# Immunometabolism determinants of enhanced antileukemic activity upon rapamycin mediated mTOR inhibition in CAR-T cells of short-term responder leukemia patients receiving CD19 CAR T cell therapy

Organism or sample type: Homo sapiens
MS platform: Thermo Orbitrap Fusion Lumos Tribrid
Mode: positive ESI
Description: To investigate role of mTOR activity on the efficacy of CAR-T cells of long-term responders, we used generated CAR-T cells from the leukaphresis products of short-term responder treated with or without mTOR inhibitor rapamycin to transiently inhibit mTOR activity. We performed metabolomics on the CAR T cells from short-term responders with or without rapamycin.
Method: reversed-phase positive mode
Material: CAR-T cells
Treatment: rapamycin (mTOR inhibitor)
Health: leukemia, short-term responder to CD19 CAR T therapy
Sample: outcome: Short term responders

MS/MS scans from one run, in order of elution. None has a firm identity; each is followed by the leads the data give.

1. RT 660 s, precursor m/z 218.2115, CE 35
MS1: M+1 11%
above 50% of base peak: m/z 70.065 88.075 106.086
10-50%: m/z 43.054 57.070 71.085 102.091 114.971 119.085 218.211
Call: Tentatively 2-[2-hydroxyethyl(octyl)amino]ethanol, CCCCCCCCN(CCO)CCO (C12H27NO2, [M+H]+). Likely class: Organonitrogen compounds. (p = 0.56).
Chance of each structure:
  2-[2-hydroxyethyl(octyl)amino]ethanol, CCCCCCCCN(CCO)CCO as [M+H]+ 0.56
  Dodecanoic acid, CCCCCCCCCCCC(=O)O as [M+NH4]+ 0.07
  none of these 0.37
Assigned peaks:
  43.054: C3H7+
  57.070: C4H9+
  70.065: C4H8N+
  71.085: C5H11+
  88.075: C4H10NO+
  102.091: C5H12NO+
  106.086: C4H12NO2+
  218.211: C12H28NO2+ (precursor)

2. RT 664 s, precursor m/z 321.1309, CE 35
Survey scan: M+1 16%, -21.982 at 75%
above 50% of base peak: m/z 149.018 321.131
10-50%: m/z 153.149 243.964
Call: The ion is C15H22NaO6+. This ion alone may not settle the call. Much of the strong signal is not assigned to this ion.

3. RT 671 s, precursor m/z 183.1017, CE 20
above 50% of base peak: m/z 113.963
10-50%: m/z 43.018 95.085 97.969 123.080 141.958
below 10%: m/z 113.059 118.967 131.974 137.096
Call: C10H15O3+; most likely C10H14O3 as [M+H]+. No structure assigned. Much of the strong signal is not assigned to this ion. The spectrum may be mixed.

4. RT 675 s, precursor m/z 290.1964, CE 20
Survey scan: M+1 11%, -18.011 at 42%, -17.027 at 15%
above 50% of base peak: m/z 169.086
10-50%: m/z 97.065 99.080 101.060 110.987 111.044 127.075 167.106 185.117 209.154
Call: C14H28NO5+; most likely C14H24O5 as [M+NH4]+. No structure assigned. A better scan would help confirm this. (p = 0.85).
Assigned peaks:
  97.065: C6H9O+
  99.080: C6H11O+
  101.060: C5H9O2+
  111.044: C6H7O2+
  127.075: C7H11O2+
  185.117: C10H17O3+
  209.154: C13H21O2+ loss of CH7NO3

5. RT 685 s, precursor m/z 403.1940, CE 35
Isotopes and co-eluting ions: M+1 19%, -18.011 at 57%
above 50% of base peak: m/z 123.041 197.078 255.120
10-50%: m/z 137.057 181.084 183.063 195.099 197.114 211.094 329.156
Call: C17H32NaO9+; most likely C17H32O9 as [M+Na]+. No structure assigned. A better scan would help confirm this. (p = 0.72).
Assigned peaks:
  123.041: C5H8NaO2+
  137.057: C6H10NaO2+
  181.084: C8H14NaO3+
  183.063: C7H12NaO4+
  195.099: C9H16NaO3+
  197.078: C8H14NaO4+
  197.114: C9H18NaO3+
  211.094: C9H16NaO4+
  255.120: C11H20NaO5+
  329.156: C14H26NaO7+ loss of C3H6O2

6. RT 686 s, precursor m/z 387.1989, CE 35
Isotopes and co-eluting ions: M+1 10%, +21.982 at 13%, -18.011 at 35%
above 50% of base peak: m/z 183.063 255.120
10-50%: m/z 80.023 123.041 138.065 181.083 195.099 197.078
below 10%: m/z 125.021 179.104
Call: C17H32NaO8+; most likely C17H32O8 as [M+Na]+. No structure assigned. (p = 0.81).
Assigned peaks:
  123.041: C5H8NaO2+
  125.021: C4H6NaO3+
  179.104: C9H16NaO2+
  181.083: C8H14NaO3+
  183.063: C7H12NaO4+
  195.099: C9H16NaO3+
  197.078: C8H14NaO4+
  255.120: C11H20NaO5+

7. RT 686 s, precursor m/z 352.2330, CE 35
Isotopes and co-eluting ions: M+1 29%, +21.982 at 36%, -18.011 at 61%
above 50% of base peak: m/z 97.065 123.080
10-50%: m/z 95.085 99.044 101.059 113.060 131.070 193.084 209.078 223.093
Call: The ion is C16H34NO7+. A better scan would help confirm this. (p = 0.96).
Assigned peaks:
  95.085: C7H11+
  97.065: C6H9O+
  99.044: C5H7O2+
  101.059: C5H9O2+
  113.060: C6H9O2+
  123.080: C8H11O+
  131.070: C6H11O3+

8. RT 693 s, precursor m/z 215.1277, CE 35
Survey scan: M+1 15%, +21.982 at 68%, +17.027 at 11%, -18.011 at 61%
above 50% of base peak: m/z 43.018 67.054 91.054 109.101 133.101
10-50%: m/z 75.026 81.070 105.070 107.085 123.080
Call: C11H19O4+; most likely C11H18O4 as [M+H]+. No structure assigned. (p = 0.82).
Assigned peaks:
  43.018: C2H3O+
  67.054: C5H7+
  81.070: C6H9+
  91.054: C7H7+
  105.070: C8H9+
  107.085: C8H11+
  109.101: C8H13+
  123.080: C8H11O+ loss of C3H8O3
  133.101: C10H13+ loss of CH6O4

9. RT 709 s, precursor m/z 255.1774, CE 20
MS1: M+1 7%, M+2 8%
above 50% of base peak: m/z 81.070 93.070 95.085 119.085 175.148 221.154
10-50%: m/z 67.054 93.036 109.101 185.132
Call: By mass alone: 109.101 C8H13+, 95.085 C7H11+, 93.070 C7H9+, 81.070 C6H9+, 67.054 C5H7+. Formula candidates: C15H27OS+, score 0.45. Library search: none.

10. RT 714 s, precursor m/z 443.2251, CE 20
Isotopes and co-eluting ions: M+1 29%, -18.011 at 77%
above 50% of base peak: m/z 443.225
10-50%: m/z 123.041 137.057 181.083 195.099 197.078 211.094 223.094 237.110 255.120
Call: Ion formula probably C20H36NaO9+. (p = 0.74).
Assigned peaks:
  123.041: C5H8NaO2+
  137.057: C6H10NaO2+
  181.083: C8H14NaO3+
  195.099: C9H16NaO3+
  197.078: C8H14NaO4+
  211.094: C9H16NaO4+
  223.094: C10H16NaO4+
  237.110: C11H18NaO4+
  255.120: C11H20NaO5+
  443.225: C20H36NaO9+ (precursor)

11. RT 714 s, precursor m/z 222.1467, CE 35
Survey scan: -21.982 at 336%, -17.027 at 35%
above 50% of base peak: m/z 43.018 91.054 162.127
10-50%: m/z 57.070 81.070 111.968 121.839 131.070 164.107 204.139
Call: By mass alone: 164.107 C10H14NO+, 162.127 C11H16N+, 131.070 C6H11O3+, 81.070 C6H9+, 57.070 C4H9+, 43.018 C2H3O+. Formula candidates: C11H21NNaO2+, score 0.21. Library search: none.

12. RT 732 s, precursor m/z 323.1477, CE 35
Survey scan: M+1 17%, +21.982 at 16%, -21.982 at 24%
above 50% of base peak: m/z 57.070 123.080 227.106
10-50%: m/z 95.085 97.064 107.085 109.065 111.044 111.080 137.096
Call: By mass alone: 137.096 C9H13O+, 123.080 C8H11O+, 111.080 C7H11O+, 111.044 C6H7O2+, 109.065 C7H9O+, 107.085 C8H11+, 97.064 C6H9O+, 95.085 C7H11+, 57.070 C4H9+. No confident formula. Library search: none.

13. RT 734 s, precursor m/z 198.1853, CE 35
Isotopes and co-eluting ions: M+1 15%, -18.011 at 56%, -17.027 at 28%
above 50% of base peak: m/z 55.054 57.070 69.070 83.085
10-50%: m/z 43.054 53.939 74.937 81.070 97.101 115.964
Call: Likely Azacyclotridecan-2-one, O=C1CCCCCCCCCCCN1 (C12H23NO, [M+H]+). (p = 0.74).
Chance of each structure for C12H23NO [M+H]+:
  Azacyclotridecan-2-one, O=C1CCCCCCCCCCCN1 0.74
  none of these 0.26
Assigned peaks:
  43.054: C3H7+
  55.054: C4H7+
  57.070: C4H9+
  69.070: C5H9+
  81.070: C6H9+
  83.085: C6H11+
  97.101: C7H13+

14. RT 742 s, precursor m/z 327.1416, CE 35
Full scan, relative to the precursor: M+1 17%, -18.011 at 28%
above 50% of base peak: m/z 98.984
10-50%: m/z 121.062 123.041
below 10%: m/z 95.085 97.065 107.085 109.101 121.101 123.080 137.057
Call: C14H24NaO7+; most likely C14H24O7 as [M+Na]+. No structure assigned. A better scan would help confirm this. (p = 0.73).
Assigned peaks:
  95.085: C7H11+
  97.065: C6H9O+
  107.085: C8H11+
  109.101: C8H13+
  121.062: C6H10NaO+
  121.101: C9H13+
  123.041: C5H8NaO2+
  123.080: C8H11O+
  137.057: C6H10NaO2+

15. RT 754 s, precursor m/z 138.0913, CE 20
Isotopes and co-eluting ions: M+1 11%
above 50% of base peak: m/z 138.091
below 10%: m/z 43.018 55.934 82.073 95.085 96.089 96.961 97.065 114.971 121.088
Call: Ion formula probably C8H12NO+. (p = 0.85).
Assigned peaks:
  43.018: C2H3O+ loss of C6H9N
  95.085: C7H11+ loss of HNCO
  97.065: C6H9O+ loss of C2H3N
  121.088: C8H11N+•
  138.091: C8H12NO+ (precursor)

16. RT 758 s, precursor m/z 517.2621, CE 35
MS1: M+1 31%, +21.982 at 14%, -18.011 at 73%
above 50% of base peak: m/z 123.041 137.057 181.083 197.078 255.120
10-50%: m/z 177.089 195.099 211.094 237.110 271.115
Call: No confident formula. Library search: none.

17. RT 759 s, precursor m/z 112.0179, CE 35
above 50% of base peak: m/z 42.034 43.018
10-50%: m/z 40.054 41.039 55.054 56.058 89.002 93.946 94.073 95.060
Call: No confident formula. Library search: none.

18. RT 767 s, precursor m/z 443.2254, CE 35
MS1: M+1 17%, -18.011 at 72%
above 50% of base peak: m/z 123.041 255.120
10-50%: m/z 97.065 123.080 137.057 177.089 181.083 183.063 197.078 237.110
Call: C20H36NaO9+; most likely C20H36O9 as [M+Na]+. No structure assigned. (p = 0.73).
Assigned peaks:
  97.065: C6H9O+
  123.041: C5H8NaO2+
  123.080: C8H11O+
  137.057: C6H10NaO2+
  177.089: C9H14NaO2+
  181.083: C8H14NaO3+
  183.063: C7H12NaO4+
  197.078: C8H14NaO4+
  237.110: C11H18NaO4+
  255.120: C11H20NaO5+

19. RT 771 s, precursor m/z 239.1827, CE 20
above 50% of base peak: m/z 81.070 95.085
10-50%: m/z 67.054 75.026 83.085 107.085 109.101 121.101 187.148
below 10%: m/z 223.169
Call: Formula candidates: C15H27S+, score 0.75. If C15H27S+: peaks explained: 121.101 C9H13+, 109.101 C8H13+, 107.085 C8H11+, 95.085 C7H11+, 83.085 C6H11+, 81.070 C6H9+, 75.026 C3H7S+, 67.054 C5H7+. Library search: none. The spectrum may be mixed.

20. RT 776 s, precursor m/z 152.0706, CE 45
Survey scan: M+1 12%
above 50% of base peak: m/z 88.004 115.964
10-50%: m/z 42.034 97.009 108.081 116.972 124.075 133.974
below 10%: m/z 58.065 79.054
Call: Ion formula probably C8H10NO2+. Much of the strong signal is not assigned to this ion.

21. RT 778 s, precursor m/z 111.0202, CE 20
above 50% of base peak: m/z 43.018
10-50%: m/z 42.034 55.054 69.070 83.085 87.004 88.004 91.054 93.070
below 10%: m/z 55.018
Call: By mass alone: 55.018 C3H3O+, 43.018 C2H3O+. No confident formula. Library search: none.

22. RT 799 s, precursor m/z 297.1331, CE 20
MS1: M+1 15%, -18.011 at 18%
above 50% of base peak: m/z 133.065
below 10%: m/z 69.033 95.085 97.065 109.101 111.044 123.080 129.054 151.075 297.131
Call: C15H21O6+; most likely C15H20O6 as [M+H]+. No structure assigned. (p = 0.90).
Assigned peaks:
  123.080: C8H11O+
  133.065: C9H9O+
  297.131: C15H21O6+ (precursor)

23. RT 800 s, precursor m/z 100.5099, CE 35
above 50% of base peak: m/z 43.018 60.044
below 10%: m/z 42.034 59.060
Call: No confident formula. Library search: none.

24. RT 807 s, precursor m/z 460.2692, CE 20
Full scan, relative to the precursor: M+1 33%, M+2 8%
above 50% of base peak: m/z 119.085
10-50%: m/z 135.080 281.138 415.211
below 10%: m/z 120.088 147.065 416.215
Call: Neutral losses: C2H7N to 415.211. Formula candidates: C26H38NO6+, score 0.89. If C26H38NO6+: peaks explained: 415.211 C24H31O6+, 281.138 C15H21O5+, 135.080 C9H11O+, 119.085 C9H11+. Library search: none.

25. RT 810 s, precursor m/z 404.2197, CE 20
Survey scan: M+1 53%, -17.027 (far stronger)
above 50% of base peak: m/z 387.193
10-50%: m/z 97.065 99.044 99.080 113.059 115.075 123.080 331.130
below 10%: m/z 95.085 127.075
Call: Neutral losses: NH3 to 387.193. By mass alone: 127.075 C7H11O2+, 123.080 C8H11O+, 115.075 C6H11O2+, 113.059 C6H9O2+, 99.080 C6H11O+, 99.044 C5H7O2+, 97.065 C6H9O+, 95.085 C7H11+. No confident formula. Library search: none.

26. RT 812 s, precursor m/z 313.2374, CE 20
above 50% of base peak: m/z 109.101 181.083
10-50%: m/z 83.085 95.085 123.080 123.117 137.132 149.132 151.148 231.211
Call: C18H33O4+; most likely C18H32O4 as [M+H]+. No structure assigned. (p = 0.78) The spectrum may be mixed.
Assigned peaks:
  83.085: C6H11+
  95.085: C7H11+
  109.101: C8H13+
  123.080: C8H11O+
  123.117: C9H15+
  137.132: C10H17+
  149.132: C11H17+
  151.148: C11H19+
  231.211: C17H27+ loss of CH6O4

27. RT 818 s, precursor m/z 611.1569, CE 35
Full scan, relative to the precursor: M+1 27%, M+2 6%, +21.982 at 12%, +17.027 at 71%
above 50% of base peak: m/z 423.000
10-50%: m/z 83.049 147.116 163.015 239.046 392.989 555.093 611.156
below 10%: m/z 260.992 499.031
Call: Neutral losses: C4H8 to 555.093. By mass alone: 147.116 C11H15+, 83.049 C5H7O+. No confident formula. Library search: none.

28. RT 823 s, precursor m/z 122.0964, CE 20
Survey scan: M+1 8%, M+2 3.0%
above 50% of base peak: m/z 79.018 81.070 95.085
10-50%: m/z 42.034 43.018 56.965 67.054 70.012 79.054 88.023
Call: The ion is C8H12N+. Likely class: Pyridines and derivatives. A better scan would help confirm this. (p = 0.98).
Assigned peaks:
  42.034: C2H4N+ loss of C6H8
  67.054: C5H7+ loss of C3H5N
  79.054: C6H7+ loss of C2H5N
  81.070: C6H9+ loss of C2H3N
  95.085: C7H11+ loss of HCN

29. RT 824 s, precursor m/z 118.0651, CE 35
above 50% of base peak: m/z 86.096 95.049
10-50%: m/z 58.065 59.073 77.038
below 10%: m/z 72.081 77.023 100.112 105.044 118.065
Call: The ion is C8H8N+. Much of the strong signal is not assigned to this ion.

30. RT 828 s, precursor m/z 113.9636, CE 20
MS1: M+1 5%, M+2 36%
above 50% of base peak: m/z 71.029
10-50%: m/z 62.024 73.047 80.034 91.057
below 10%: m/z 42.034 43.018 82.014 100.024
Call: No confident formula. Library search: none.
